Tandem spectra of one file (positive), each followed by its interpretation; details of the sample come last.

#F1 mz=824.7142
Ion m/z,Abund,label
147.1160,3,
149.1311,2,
161.1333,2,
189.1625,2,
203.1879,3,
233.2231,2,
257.2214,3,
273.2584,2,
369.3512,100,C27H45+
523.4766,3,
524.4743,4,
525.4694,4,
550.4889,6,
551.4960,30,
553.5105,2,
579.5280,4,
807.6719,2,
807.7071,10,
What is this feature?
Best ion formula, uncertain: C53H94NO5+. (p = 0.53). tR 11.2 min.

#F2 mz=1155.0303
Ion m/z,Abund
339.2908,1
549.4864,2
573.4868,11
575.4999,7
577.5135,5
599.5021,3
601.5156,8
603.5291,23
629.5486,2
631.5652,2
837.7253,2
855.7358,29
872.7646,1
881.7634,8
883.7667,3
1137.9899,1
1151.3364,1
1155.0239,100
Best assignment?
The ion is C73H136NO8+. tR 11.3 min.

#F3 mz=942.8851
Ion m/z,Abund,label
296.3327,3,
322.3451,2,
575.4990,5,
591.5377,4,
601.5191,12,C39H69O4+
603.5358,45,C39H71O4+
617.5351,2,
617.5735,2,
619.5997,63,C41H79O3+
621.6179,5,C41H81O3+
627.5366,6,
629.5461,100,C41H73O4+
643.5993,35,C43H79O3+
655.5649,3,
657.5750,10,
669.6306,3,
671.6360,12,C45H83O3+
925.8477,18,
Which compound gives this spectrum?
Likely formula C61H112O5 ([M+NH4]+, ion C61H116NO5+). Class: Glycerolipids. (p = 0.81). tR 11.4 min.

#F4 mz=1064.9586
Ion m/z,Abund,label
339.2921,1,
343.2998,1,C24H39O+
423.3843,1,C27H51O3+
653.5511,2,C43H73O4+
655.5643,2,C43H75O4+
681.5817,7,C45H77O4+
687.6281,15,C45H83O4+
713.6426,4,C47H85O4+
715.6599,2,C47H87O4+
737.6448,1,C49H85O4+
739.6583,1,C49H87O4+
741.6659,4,C48H87NO4+•
765.6774,7,C51H89O4+
767.6833,1,
793.7060,1,C53H93O4+
1029.9154,1,C69H121O5+
1047.9309,13,C69H123O6+
1064.9590,100,C69H126NO6+ precursor
What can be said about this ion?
Best ion formula, uncertain: C69H126NO6+. Class: Glycerolipids. (p = 0.88). tR 11.5 min.

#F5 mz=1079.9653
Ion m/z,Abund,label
59.0622,3,
369.3636,1,
737.6382,1,
738.6586,1,
993.8871,1,
994.8852,37,C64H116NO6+
997.9060,1,
1019.8939,16,C67H119O6+
1020.8700,1,
1021.8486,1,
1021.9025,12,C66H119NO6+•
1062.9451,1,
1062.9623,1,
1069.8752,1,
1069.8890,1,
1069.9368,1,
1079.9694,100,C69H127N2O6+ precursor
Best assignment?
Best ion formula, uncertain: C69H127N2O6+. This ion alone may not settle the call. (p = 0.71). tR 11.5 min.

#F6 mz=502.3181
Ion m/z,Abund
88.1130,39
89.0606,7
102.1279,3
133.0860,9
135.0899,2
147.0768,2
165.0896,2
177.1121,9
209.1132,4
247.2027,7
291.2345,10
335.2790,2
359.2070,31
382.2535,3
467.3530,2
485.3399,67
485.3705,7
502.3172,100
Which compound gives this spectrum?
By mass alone: 89.0606 C4H9O2+, 88.1130 C5H14N+. tR 11.5 min.

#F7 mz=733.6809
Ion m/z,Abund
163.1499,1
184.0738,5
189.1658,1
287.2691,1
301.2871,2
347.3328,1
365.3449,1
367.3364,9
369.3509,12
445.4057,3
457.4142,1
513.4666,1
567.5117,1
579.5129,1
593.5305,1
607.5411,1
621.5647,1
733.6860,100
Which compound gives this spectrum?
Ranked ion formulas (unconfirmed): C46H89N2O4+, score 0.66. If C46H89N2O4+: peaks explained: 607.5411 C37H71N2O4+, 579.5129 C35H67N2O4+, 567.5117 C34H67N2O4+, 445.4057 C30H53O2+, 369.3509 C27H45+, 367.3364 C27H43+, 347.3328 C24H43O+, 301.2871 C22H37+, 287.2691 C16H35N2O2+. tR 11.6 min.

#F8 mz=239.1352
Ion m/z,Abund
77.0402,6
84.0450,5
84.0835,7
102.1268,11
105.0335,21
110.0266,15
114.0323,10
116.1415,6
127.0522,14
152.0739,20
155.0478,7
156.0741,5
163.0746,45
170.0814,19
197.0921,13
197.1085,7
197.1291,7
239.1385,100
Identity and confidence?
By mass alone: 102.1268 C6H16N+. tR 11.7 min.

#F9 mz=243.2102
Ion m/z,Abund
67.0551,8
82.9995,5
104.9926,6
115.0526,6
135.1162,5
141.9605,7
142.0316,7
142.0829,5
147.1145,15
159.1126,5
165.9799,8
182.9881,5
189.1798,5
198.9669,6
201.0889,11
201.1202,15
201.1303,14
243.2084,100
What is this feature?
By mass alone: 135.1162 C10H15+, 67.0551 C5H7+. tR 12.0 min.

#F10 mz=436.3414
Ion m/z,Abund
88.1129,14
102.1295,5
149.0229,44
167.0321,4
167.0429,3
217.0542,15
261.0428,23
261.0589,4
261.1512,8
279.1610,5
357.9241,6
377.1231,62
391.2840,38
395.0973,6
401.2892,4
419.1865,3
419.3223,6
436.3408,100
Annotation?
Mass differences fit C2H7N to 391.2840. By mass alone: 88.1129 C5H14N+. tR 12.0 min.

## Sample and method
Sample origin: Homo sapiens
This injection: treatment: BSA-oleate; genotype: vector control; strain: HuH-7_Lok; material: HuH-7_Lok liver cell line cells; medium: delipidated serum DMEM; dose: 200 µM oleate for 24 h
Study: Metabolomics Workbench ST000679 - GNPS - Functional genomics study on Non Alcoholic fatty liver disease (NAFLD) - part II
